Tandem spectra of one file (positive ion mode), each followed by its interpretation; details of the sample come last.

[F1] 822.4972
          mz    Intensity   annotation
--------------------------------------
     587.329          100 C29H49NO11+•
     368.158           68
     586.325           56 C29H48NO11+
     386.169           44  C29H22O+•
     605.339           43 C29H51NO12+•
     219.175           39   C15H23O+
     369.161           38
     822.504           29  precursor
     767.443           28 C40H65NO13+•
     387.172           24
     164.007           23
     604.336           22 C29H50NO12+
     325.152           18 C16H23NO6+•
     602.352           16 C30H52NO11+
     220.178           15
     766.436           15 C40H64NO13+ (loss of C4H8)
     382.174           14
     326.156            9
-> Tentative composition C44H72NO13+. A better scan would help confirm this. Eluted at 2553 s.

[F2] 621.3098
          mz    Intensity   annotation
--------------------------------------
     565.248          100 C29H43O7P2+ (loss of C4H8)
     227.106           65  C15H15O2+
     509.299           49
     335.129           20  C21H19O4+
     228.159           16
     271.150           15
     433.169           13 C23H31O4P2+
     241.110            9
     603.588            9
     279.135            8
     215.132            6
     453.101            5
     563.577            4
-> Ion C33H51O7P2+, likely [M+H]+ of C33H50O7P2; structure open. A better scan would help confirm this. Eluted at 2612 s.
Candidates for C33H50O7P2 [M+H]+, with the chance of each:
- CC(C)(C)c1ccc(OP2OCC3(CO2)COP(=O)(Oc2ccc(C(C)(C)C)cc2C(C)(C)C)OC3)c(C(C)(C)C)c1, p=0.29
- CC(C)(C)c1ccc(OP2(=O)OCC3(CO2)COP(=O)(c2ccc(C(C)(C)C)cc2C(C)(C)C)OC3)c(C(C)(C)C)c1 (in silico), p=0.03
- none of these, p=0.68

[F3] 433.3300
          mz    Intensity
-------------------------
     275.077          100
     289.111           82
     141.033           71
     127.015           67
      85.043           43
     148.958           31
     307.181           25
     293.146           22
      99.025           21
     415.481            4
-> Tentative composition C27H45O4+. A better scan would help confirm this. Some main peaks are unassigned, so the spectrum may be mixed. Eluted at 2598 s.

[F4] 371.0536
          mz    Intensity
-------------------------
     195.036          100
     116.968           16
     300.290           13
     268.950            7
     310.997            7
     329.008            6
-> Likely metal adduct ion. Eluted at 2556 s.

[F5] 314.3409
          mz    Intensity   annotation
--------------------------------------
     314.342          100  precursor
     296.331            9 C20H42N+ (loss of H2O)
     312.235            1
-> Composition C20H44NO+; not identified further. A better scan would help confirm this. Eluted at 2594 s.
Candidates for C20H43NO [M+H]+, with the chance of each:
- Paecilaminol, CCC(C)CC(C)CCCCCCCCCCC(O)C(C)N, p=0.13
- none of these, p=0.87

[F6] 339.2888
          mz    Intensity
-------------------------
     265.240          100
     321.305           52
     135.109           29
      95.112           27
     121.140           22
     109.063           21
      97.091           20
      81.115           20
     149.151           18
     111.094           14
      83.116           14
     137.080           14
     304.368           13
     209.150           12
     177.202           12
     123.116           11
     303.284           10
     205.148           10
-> Composition C21H39O3+; not identified further. A better scan would help confirm this. Some main peaks are unassigned, so the spectrum may be mixed. Eluted at 2611 s.

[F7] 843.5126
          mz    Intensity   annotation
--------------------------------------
     505.233          100 C25H39NaO7P+
     339.290           67  C21H39O3+
     407.256           60
     385.274           45  C25H37O3+
     459.248           42 C21H41NaO7P+
     120.966           30
     195.003            9 C3H9NaO6P+
     361.272            7 C21H38NaO3+
     487.221            7 C25H37NaO6P+
     843.506            5  precursor
     425.267            4
-> Tentative composition C46H77NaO10P+. Eluted at 2562 s.

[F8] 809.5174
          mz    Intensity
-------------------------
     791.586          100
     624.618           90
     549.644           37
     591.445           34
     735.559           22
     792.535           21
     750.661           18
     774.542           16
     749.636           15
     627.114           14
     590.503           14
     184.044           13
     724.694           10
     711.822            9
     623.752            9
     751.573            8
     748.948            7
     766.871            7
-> Tentative composition C41H78O13P+. This ion alone may not settle the call. Some main peaks are unassigned, so the spectrum may be mixed. Eluted at 2561 s.

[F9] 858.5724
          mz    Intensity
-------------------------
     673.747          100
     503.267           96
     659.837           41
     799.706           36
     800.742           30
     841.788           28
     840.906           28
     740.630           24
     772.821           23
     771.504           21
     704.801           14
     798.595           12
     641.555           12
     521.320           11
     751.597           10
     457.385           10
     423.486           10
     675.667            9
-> Tentative composition C48H81N3O8P+. This ion alone may not settle the call. Some main peaks are unassigned, so the spectrum may be mixed. Eluted at 2556 s.

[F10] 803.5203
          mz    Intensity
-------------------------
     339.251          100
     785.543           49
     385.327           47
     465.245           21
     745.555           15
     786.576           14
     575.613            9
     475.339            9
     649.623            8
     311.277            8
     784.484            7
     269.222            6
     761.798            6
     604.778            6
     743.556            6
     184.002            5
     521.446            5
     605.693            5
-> Tentative composition C46H76O9P+. A better scan would help confirm this. Eluted at 2570 s.

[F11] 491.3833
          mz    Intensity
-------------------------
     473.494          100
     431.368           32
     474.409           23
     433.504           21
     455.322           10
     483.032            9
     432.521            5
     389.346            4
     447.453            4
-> Composition C29H51N2O4+; not identified further. A better scan would help confirm this. Some main peaks are unassigned, so the spectrum may be mixed. Eluted at 2572 s.

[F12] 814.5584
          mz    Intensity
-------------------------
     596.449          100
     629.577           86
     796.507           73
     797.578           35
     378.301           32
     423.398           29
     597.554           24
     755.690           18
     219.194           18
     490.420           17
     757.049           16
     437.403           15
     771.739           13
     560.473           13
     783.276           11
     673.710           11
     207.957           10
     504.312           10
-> Tentative composition C44H81NO10P+. A better scan would help confirm this. Eluted at 2613 s.

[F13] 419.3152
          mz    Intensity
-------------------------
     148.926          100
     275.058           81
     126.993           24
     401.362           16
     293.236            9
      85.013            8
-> Composition C26H43O4+; not identified further. A better scan would help confirm this. Some main peaks are unassigned, so the spectrum may be mixed. Eluted at 2608 s.

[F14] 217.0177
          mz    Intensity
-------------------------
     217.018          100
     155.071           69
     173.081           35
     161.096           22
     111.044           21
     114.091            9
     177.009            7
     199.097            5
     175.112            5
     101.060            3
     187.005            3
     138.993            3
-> Fragments with one fitting formula: 111.044 C6H7O2+. Eluted at 2550 s.

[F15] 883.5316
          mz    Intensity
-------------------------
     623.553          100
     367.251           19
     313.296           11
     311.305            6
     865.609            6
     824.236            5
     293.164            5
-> Likely the lipid PI 38:6 (C47H79O13P, [M+H]+). A better scan would help confirm this. Eluted at 2610 s.

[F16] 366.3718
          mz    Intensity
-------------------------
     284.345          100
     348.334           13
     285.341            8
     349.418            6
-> Composition C24H48NO+; not identified further. A better scan would help confirm this. Eluted at 2560 s.

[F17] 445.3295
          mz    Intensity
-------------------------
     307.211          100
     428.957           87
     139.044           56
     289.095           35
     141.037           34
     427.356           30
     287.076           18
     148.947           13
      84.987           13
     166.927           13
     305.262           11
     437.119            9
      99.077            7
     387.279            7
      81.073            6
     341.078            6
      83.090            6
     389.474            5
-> Tentative composition C28H45O4+. A better scan would help confirm this. Some main peaks are unassigned, so the spectrum may be mixed. Eluted at 2568 s.

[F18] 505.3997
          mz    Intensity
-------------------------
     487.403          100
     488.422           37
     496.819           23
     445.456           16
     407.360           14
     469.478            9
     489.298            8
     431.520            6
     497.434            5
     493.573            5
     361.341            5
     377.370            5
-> Tentative composition C30H53N2O4+. A better scan would help confirm this. Some main peaks are unassigned, so the spectrum may be mixed. Eluted at 2607 s.

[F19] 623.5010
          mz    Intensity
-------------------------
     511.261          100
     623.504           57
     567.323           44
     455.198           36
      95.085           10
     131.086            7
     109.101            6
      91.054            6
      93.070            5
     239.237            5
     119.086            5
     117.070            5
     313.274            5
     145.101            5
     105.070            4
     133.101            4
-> Tentative composition C41H67O4+. A better scan would help confirm this. Some main peaks are unassigned, so the spectrum may be mixed. Eluted at 2584 s.

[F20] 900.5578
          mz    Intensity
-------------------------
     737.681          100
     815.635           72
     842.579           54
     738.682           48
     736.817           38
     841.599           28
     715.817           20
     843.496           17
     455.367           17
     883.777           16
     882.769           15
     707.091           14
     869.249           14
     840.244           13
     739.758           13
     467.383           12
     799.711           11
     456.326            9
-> Tentative composition C47H83NO13P+. This ion alone may not settle the call. Eluted at 2593 s.

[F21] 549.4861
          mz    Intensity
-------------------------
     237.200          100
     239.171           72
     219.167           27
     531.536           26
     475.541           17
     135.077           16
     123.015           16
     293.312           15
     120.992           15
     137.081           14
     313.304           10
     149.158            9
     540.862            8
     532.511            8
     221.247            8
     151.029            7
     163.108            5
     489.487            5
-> Composition C35H65O4+; not identified further. A better scan would help confirm this. Some main peaks are unassigned, so the spectrum may be mixed. Eluted at 2599 s.

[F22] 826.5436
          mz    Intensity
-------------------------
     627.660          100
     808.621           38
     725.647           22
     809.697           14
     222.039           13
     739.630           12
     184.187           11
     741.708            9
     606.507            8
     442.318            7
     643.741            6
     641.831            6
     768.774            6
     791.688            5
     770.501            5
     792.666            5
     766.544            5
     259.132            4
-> Tentative composition C41H81NO13P+. This ion alone may not settle the call. Some main peaks are unassigned, so the spectrum may be mixed. Eluted at 2552 s.

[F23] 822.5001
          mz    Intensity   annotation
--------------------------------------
     586.382          100 C31H53N3NaO6+
     604.381           44 C41H50NO3+
     766.514           36
     368.121           32 C17H19N3NaO5+
     386.156           18 C19H25NNaO6+
     382.176           11
     325.165            9  C17H25O6+
     765.500            8
     270.148            5 C15H21NNaO2+
     588.528            4  C40H66N3+
-> Ion C48H69N3NaO7+, likely [M+Na]+ of C48H69N3O7; structure open. A better scan would help confirm this. Eluted at 2581 s.
Candidates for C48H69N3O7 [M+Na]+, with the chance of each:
- CC(C)(C)c1cc(Cn2c(=O)n(Cc3cc(C(C)(C)C)c(O)c(C(C)(C)C)c3)c(=O)n(Cc3cc(C(C)(C)C)c(O)c(C(C)(C)CO)c3)c2=O)cc(C(C)(C)C)c1O (in silico), p=0.05
- CC(C)(C)c1cc(Cn2c(=O)n(Cc3cc(C(C)(C)C)c(O)c(C(C)(C)C)c3)c(=O)n(C(O)c3cc(C(C)(C)C)c(O)c(C(C)(C)C)c3)c2=O)cc(C(C)(C)C)c1O (in silico), p=0.03
- CC(C)(C)c1cc(Cn2c(=O)n(Cc3cc(C(C)(C)C)c(O)c(C(C)(C)C)c3)c(=O)n(Cc3cc(C(C)(C)C)c(O)c(C(C)(C)C)c3O)c2=O)cc(C(C)(C)C)c1O (in silico), p=0.03
- none of these, p=0.89

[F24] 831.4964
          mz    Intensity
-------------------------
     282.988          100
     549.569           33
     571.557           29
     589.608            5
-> Tentative composition C41H77NaO13P+. A better scan would help confirm this. Eluted at 2559 s.

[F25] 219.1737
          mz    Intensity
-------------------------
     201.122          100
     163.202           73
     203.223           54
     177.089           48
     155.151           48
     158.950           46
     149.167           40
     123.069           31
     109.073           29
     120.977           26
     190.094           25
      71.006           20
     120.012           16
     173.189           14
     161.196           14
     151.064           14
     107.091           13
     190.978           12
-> Tentative composition C15H23O+. A better scan would help confirm this. Some main peaks are unassigned, so the spectrum may be mixed. Eluted at 2565 s.

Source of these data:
Organism or sample type: Homo sapiens
Acquired on: LTQ Orbitrap Velos
Sample: treatment: MERS-CoV delta16 mutant infection; method: lipidomics, positive mode; material: Calu-3 2B4 cells; time: 12 hours
Data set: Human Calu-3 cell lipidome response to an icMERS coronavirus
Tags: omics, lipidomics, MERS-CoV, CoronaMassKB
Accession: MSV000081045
